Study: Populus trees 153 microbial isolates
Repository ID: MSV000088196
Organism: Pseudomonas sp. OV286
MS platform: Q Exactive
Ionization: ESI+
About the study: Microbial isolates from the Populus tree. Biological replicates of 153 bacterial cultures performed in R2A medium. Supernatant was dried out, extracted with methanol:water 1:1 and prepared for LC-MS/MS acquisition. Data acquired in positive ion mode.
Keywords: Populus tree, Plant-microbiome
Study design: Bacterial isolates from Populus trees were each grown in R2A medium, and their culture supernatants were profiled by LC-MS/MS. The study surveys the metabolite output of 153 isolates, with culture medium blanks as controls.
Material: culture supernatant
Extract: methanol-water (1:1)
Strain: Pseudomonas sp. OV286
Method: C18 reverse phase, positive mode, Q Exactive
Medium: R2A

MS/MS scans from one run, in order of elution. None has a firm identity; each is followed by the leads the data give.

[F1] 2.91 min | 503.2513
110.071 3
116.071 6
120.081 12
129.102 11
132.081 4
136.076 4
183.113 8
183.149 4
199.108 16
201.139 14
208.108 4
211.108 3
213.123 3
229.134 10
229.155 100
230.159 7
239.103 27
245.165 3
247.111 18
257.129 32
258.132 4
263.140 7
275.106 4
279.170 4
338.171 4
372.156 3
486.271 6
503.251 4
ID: Small ions: 116.071 C5H10NO2+. No confident formula. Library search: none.

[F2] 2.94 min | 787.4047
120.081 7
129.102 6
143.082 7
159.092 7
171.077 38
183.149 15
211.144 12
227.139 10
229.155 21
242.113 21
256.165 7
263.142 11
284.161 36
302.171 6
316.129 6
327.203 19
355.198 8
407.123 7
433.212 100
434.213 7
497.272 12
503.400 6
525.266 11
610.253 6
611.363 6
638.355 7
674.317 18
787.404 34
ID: Small ions: 171.077 C7H11N2O3+, 159.092 C10H11N2+, 143.082 C6H11N2O2+. No confident formula. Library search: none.

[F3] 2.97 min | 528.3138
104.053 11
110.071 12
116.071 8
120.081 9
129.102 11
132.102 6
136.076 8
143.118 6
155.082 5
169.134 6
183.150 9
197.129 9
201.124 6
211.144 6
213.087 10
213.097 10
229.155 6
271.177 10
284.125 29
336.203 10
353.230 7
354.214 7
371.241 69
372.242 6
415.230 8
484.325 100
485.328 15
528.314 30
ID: Mass differences fit CO2 to 484.325. Small ions: 169.134 C9H17N2O+, 155.082 C7H11N2O2+, 143.118 C7H15N2O+, 136.076 C8H10NO+, 132.102 C6H14NO2+, 116.071 C5H10NO2+, 110.071 C5H8N3+. No confident formula. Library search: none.

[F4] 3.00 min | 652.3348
110.071 3
116.071 3
120.081 5
126.055 2
129.102 6
136.076 30 C8H10NO+
156.077 2
171.077 2
182.082 2
183.150 24 C10H19N2O+
187.071 2
211.144 36 C11H19N2O2+
213.123 3
229.155 5 C11H21N2O3+
233.129 11 C13H17N2O2+
245.114 2
261.124 10 C14H17N2O3+
263.139 2
279.134 100 C14H19N2O4+
280.138 9
310.176 2
356.197 2
374.208 11 C20H28N3O4+
375.211 2
407.230 4
442.198 12 C23H28N3O6+
539.250 2
652.333 5 C34H46N5O8+ precursor
ID: [M+H]+ of C34H45N5O8; a weak lead is CC(C)CC(N)C(=O)N1CCCC1C(=O)NC(Cc1ccc(O)cc1)C(=O)N1CCCC1C(=O)NC(Cc1ccc(O)cc1)C(=O)O or something close to it.
Possible structures for C34H45N5O8 [M+H]+ (probability): CC(C)CC(N)C(=O)N1CCCC1C(=O)NC(Cc1ccc(O)cc1)C(=O)N1CCCC1C(=O)NC(Cc1ccc(O)cc1)C(=O)O 0.24; CCC(C)C(N)C(=O)N1CCCC1C(=O)NC(Cc1ccc(O)cc1)C(=O)N1CCCC1C(=O)NC(Cc1ccc(O)cc1)C(=O)O (in silico) 0.04; something else 0.72

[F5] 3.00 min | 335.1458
101.060 1
115.076 2
120.081 5
123.081 2
129.102 2
130.087 2
142.087 4 C7H12NO2+
142.123 1
143.118 9 C7H15N2O+
161.046 2
166.087 5 C9H12NO2+
170.082 1
171.113 1
175.087 3
178.073 22 C7H16NS2+
189.040 22 C8H13OS2+
190.044 1
206.068 7 C8H16NOS2+
238.094 100 C9H20NO2S2+ (loss of C5H7NO)
272.114 13 C13H22NOS2+ (loss of CH5NO2)
273.118 1
295.116 1
316.166 6
317.170 2
335.146 20 C14H27N2O3S2+ precursor
ID: [M+H]+ of C14H26N2O3S2; best candidate, uncertain: Lipoyllysine, NC(CCCCNC(=O)CCCCC1CCSS1)C(=O)O. This scan alone may not settle the call.
Possible structures for C14H26N2O3S2 [M+H]+ (probability): Lipoyllysine, NC(CCCCNC(=O)CCCCC1CCSS1)C(=O)O 0.66; something else 0.34

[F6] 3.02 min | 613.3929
110.071 12 C5H8N3+
116.071 12 C5H10NO2+
120.081 26
129.102 26
130.050 7 C5H8NO3+
136.076 16 C8H10NO+
169.134 10 C9H17N2O+
171.113 14 C8H15N2O2+
183.149 22 C10H19N2O+
189.123 8 C8H17N2O3+
197.129 10 C10H17N2O2+
199.108 20 C9H15N2O3+
199.181 13 C11H23N2O+
211.145 34 C11H19N2O2+
215.140 9 C10H19N2O3+
227.176 11 C12H23N2O2+
229.155 9 C11H21N2O3+
254.151 8 C12H20N3O3+
294.182 16 C15H24N3O3+
312.192 100 C15H26N3O4+
313.195 10
324.229 19 C17H30N3O3+
397.282 17 C20H37N4O4+
407.267 11 C21H35N4O4+
425.276 56 C21H37N4O5+
500.277 7
538.360 9 C27H48N5O6+ (loss of C2H5NO2)
613.394 7 C29H53N6O8+ precursor
ID: C29H53N6O8+; most likely C29H52N6O8 as [M+H]+. No structure assigned. This scan alone may not settle the call.

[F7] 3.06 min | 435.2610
110.071 5 C5H8N3+
116.071 4 C5H10NO2+
120.081 15
128.071 13 C6H10NO2+
128.107 2
129.102 9
136.076 5 C8H10NO+
155.082 4
156.085 2
166.087 6 C9H12NO2+
167.155 56 C10H19N2+
168.158 2
183.150 2
195.150 47 C11H19N2O+
196.153 2
213.124 3
223.108 2
223.145 81 C12H19N2O2+
224.078 4
224.149 5
225.124 100 C11H17N2O3+
226.128 7
229.134 2
229.155 5 C11H21N2O3+
261.135 5 C13H17N4O2+
322.138 4
418.177 8
435.257 8 C22H35N4O5+ precursor
ID: C22H35N4O5+; most likely C22H34N4O5 as [M+H]+. No structure assigned.

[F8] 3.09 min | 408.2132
102.055 1
120.081 63
121.084 3
128.107 1
129.102 1
130.050 3
130.065 2
132.102 2
136.076 2
148.061 11 C5H10NO4+
166.086 2
197.129 1
215.140 2
233.165 100 C14H21N2O+
234.169 11
261.145 16 C11H21N2O5+
261.160 16 C15H21N2O2+
262.148 1
262.164 1
277.121 2
ID: [M+H]+ of C20H29N3O6; a weak lead is Phe-Leu-Glu, CC(C)CC(NC(=O)C(N)Cc1ccccc1)C(=O)NC(CCC(=O)O)C(=O)O or something close to it. Class: Polypeptides.
Possible structures for C20H29N3O6 [M+H]+ (probability): Phe-Leu-Glu, CC(C)CC(NC(=O)C(N)Cc1ccccc1)C(=O)NC(CCC(=O)O)C(=O)O 0.15; Phe-Ile-Glu, CCC(C)C(NC(=O)C(N)Cc1ccccc1)C(=O)NC(CCC(=O)O)C(=O)O 0.11; Ile-Phe-Glu, CCC(C)C(N)C(=O)NC(Cc1ccccc1)C(=O)NC(CCC(=O)O)C(=O)O 0.03; something else 0.71

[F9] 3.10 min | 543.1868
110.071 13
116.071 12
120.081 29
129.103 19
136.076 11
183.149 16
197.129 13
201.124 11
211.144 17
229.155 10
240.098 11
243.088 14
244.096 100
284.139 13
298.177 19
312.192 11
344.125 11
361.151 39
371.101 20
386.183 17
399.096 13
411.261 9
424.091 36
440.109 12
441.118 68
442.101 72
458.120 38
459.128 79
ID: Small ions: 136.076 C8H10NO+, 116.071 C5H10NO2+, 110.071 C5H8N3+. No confident formula. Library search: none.

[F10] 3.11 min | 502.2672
101.071 5 C4H9N2O+
110.071 4 C5H8N3+
116.071 6 C5H10NO2+
120.081 12
129.102 10
132.102 4 C6H14NO2+
136.076 7 C8H10NO+
157.097 62 C7H13N2O2+
159.092 5 C10H11N2+
169.134 15 C9H17N2O+
170.137 6
183.149 18 C10H19N2O+
185.092 100 C8H13N2O3+
186.096 4
188.071 20 C11H10NO2+
197.129 26 C10H17N2O2+
198.132 10
205.098 41 C11H13N2O2+
206.100 5
211.144 18 C11H19N2O2+
230.103 26 C10H16NO5+
280.166 7 C14H22N3O3+
298.177 48 C14H24N3O4+
299.179 5
318.181 24 C17H24N3O3+
402.222 10
415.235 13 C22H31N4O4+ (loss of C3H5NO2)
502.266 14 C25H36N5O6+ precursor
ID: Ion formula probably C25H36N5O6+. This scan alone may not settle the call.

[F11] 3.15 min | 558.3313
120.081 2
126.055 3
129.102 2
166.086 2
169.133 1
171.149 3
183.150 1
195.113 5 C10H15N2O2+
197.129 2
199.144 3
213.124 2
263.139 42 C14H19N2O3+
264.143 4
360.192 100 C19H26N3O4+
361.195 14
ID: Likely CC(C)C(N)C(=O)NC(C(=O)N1CCCC1C(=O)N1CCCC1C(=O)NC(Cc1ccccc1)C(=O)O)C(C)C or a close isomer (C29H43N5O6, [M+H]+). Class: Polypeptides.
Possible structures for C29H43N5O6 [M+H]+ (probability): CC(C)C(N)C(=O)NC(C(=O)N1CCCC1C(=O)N1CCCC1C(=O)NC(Cc1ccccc1)C(=O)O)C(C)C 0.78; something else 0.22

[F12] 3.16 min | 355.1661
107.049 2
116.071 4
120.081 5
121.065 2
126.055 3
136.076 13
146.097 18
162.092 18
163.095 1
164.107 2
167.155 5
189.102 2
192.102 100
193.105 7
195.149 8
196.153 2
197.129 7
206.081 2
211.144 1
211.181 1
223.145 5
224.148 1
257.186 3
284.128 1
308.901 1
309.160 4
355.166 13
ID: Formula candidates: C20H23N2O4+ (score 0.75, explains 89%). Top candidate: [M+H]+ of C20H22N2O4. Under C20H23N2O4+: fragment formulas: 223.145 C12H19N2O2+, 197.129 C10H17N2O2+, 192.102 C11H14NO2+, 162.092 C10H12NO+, 146.097 C10H12N+, 136.076 C8H10NO+, 116.071 C5H10NO2+. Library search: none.

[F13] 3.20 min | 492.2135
116.071 1
120.081 15
121.084 1
136.076 27 C8H10NO+
137.079 1
166.087 2
182.081 2
183.149 2
185.092 2
199.108 2
201.124 1
213.087 6 C9H13N2O4+
214.119 2
227.103 6 C10H15N2O4+
229.155 100 C11H21N2O3+
230.159 16
235.144 10 C13H19N2O2+
236.148 2
263.139 4 C14H19N2O3+
283.144 25 C17H19N2O2+
284.148 2
299.208 1
300.204 2
311.139 1
326.171 2
329.150 3
376.169 2
447.272 3
ID: [M+H]+ of C27H29N3O6; a weak lead is Tyr-Phe-Tyr, NC(Cc1ccc(O)cc1)C(=O)NC(Cc1ccccc1)C(=O)NC(Cc1ccc(O)cc1)C(=O)O or something close to it. Class: Polypeptides.
Possible structures for C27H29N3O6 [M+H]+ (probability): Tyr-Phe-Tyr, NC(Cc1ccc(O)cc1)C(=O)NC(Cc1ccccc1)C(=O)NC(Cc1ccc(O)cc1)C(=O)O 0.27; Phe-Tyr-Tyr, NC(Cc1ccccc1)C(=O)NC(Cc1ccc(O)cc1)C(=O)NC(Cc1ccc(O)cc1)C(=O)O 0.09; something else 0.64

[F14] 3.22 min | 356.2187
100.112 10 C6H14N+
102.068 6
103.039 17 C4H7O3+
103.075 3
116.071 3
120.081 6
124.081 3
129.066 13 C5H9N2O2+
131.070 2
132.102 100 C6H14NO2+
133.086 16
133.105 3
136.076 14 C8H10NO+
155.118 7 C8H15N2O+
165.055 6 C9H9O3+
169.134 2
177.112 5
182.081 9 C9H12NO3+
183.186 24 C11H23N2+
197.129 79 C10H17N2O2+
198.132 4
211.181 37 C12H23N2O+
212.184 2
215.139 5 C10H19N2O3+
225.124 7 C11H17N2O3+
229.155 7 C11H21N2O3+
239.176 10 C13H23N2O2+
243.171 4 C12H23N2O3+
ID: C17H30N3O5+; most likely C17H29N3O5 as [M+H]+. No structure assigned. This scan alone may not settle the call.

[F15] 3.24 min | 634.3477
102.055 9 C4H8NO2+
132.102 19 C6H14NO2+
136.076 17 C8H10NO+
183.149 50 C10H19N2O+
199.108 22 C9H15N2O3+
211.144 58 C11H19N2O2+
213.087 12 C9H13N2O4+
227.103 100 C10H15N2O4+
245.114 19 C10H17N2O5+
247.108 11 C13H15N2O3+
265.119 11 C13H17N2O4+
275.103 6 C14H15N2O4+
293.113 13 C14H17N2O5+
295.166 39 C15H23N2O4+
312.192 7 C15H26N3O4+
322.177 11 C16H24N3O4+
339.130 7 C14H19N4O6+
340.187 67 C16H26N3O5+
390.166 58 C19H24N3O6+
391.170 7
406.197 6 C20H28N3O6+
442.230 6 C19H32N5O7+
475.256 30 C24H35N4O6+
503.251 22 C25H35N4O7+
504.254 7
521.261 69 C25H37N4O8+
522.264 11
634.346 27 C31H48N5O9+ precursor
ID: [M+H]+ of C31H47N5O9; a weak lead is CCC(C)C(NC(=O)C(Cc1ccc(O)cc1)NC(=O)C(CC(C)C)NC(=O)C1CCCN1C(=O)C(N)CCC(=O)O)C(=O)O or something close to it. Class: Polypeptides.

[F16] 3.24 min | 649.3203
110.071 3
116.071 4
120.081 10
129.102 6
136.076 3
166.087 2
183.149 4
203.067 4 C7H11N2O5+
211.144 6 C11H19N2O2+
217.134 60 C13H17N2O+
218.137 4
237.124 23 C12H17N2O3+
238.127 2
245.129 66 C14H17N2O2+
246.133 6
270.145 3
300.119 4 C12H18N3O6+
316.150 6 C13H22N3O6+
316.166 2
334.156 3
334.177 100 C17H24N3O4+
334.197 2
335.179 11
354.167 5 C16H24N3O6+
413.204 6 C18H29N4O7+
418.198 2
447.260 5
532.276 2
ID: Ion formula probably C30H45N6O10+.

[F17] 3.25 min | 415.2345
125.071 2
126.055 1
128.107 2
140.071 1
142.086 1
152.071 2
159.092 3
183.149 25 C10H19N2O+
184.153 1
188.071 10 C11H10NO2+
205.097 10 C11H13N2O2+
211.144 19 C11H19N2O2+
212.148 1
229.155 1
237.160 1
256.145 2
257.150 1
284.140 3
302.150 100 C16H20N3O3+
303.154 10
318.182 1
415.234 10 C22H31N4O4+ precursor
ID: [M+H]+ of C22H30N4O4; a weak lead is CCC(C)C(N)C(=O)N1CCCC1C(=O)NC(Cc1c[nH]c2ccccc12)C(=O)O or something close to it. Class: Carboxylic acids and derivatives.
Possible structures for C22H30N4O4 [M+H]+ (probability): CC(C)CC(N)C(=O)N1CCCC1C(=O)NC(Cc1c[nH]c2ccccc12)C(=O)O 0.11; CCC(C)C(N)C(=O)N1CCCC1C(=O)NC(Cc1c[nH]c2ccccc12)C(=O)O 0.06; something else 0.83

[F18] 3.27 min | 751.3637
120.081 27
132.102 9 C6H14NO2+
136.076 17 C8H10NO+
166.086 54 C9H12NO2+
169.134 29 C9H17N2O+
197.129 35 C10H17N2O2+
209.092 13 C10H13N2O3+
233.129 38 C13H17N2O2+
245.077 11 C9H13N2O6+
261.124 41 C14H17N2O3+
263.139 92 C14H19N2O3+
279.171 25 C15H23N2O3+
326.171 71 C15H24N3O5+
342.094 11 C13H16N3O8+
342.182 23 C19H24N3O3+
360.104 39 C13H18N3O9+
360.192 30 C19H26N3O4+
374.171 10 C19H24N3O5+
461.167 19 C21H25N4O8+
461.240 26
473.188 14 C19H29N4O10+
479.177 12 C21H27N4O9+
489.163 9
489.235 100 C24H33N4O7+
490.239 13
507.173 21 C22H27N4O10+
592.261 9 C27H38N5O10+
751.361 27 C38H51N6O10+ precursor
ID: Likely CC(C)C(NC(=O)C1CCCN1C(=O)C(N)Cc1ccc(O)cc1)C(=O)NC(CCC(=O)O)C(=O)N1CCCC1C(=O)NC(Cc1ccccc1)C(=O)O or a close isomer (C38H50N6O10, [M+H]+). Class: Carboxylic acids and derivatives.
Possible structures for C38H50N6O10 [M+H]+ (probability): CC(C)C(NC(=O)C1CCCN1C(=O)C(N)Cc1ccc(O)cc1)C(=O)NC(CCC(=O)O)C(=O)N1CCCC1C(=O)NC(Cc1ccccc1)C(=O)O 0.76; something else 0.24

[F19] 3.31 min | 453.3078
167.154 28 C10H19N2+
168.158 2
195.149 32 C11H19N2O+
196.153 2
211.181 3
223.144 100 C12H19N2O2+
224.148 7
239.176 3
308.233 1
336.228 12 C18H30N3O3+
337.232 2
453.308 2 C23H41N4O5+ precursor
ID: C23H41N4O5+; most likely C23H40N4O5 as [M+H]+. No structure assigned.
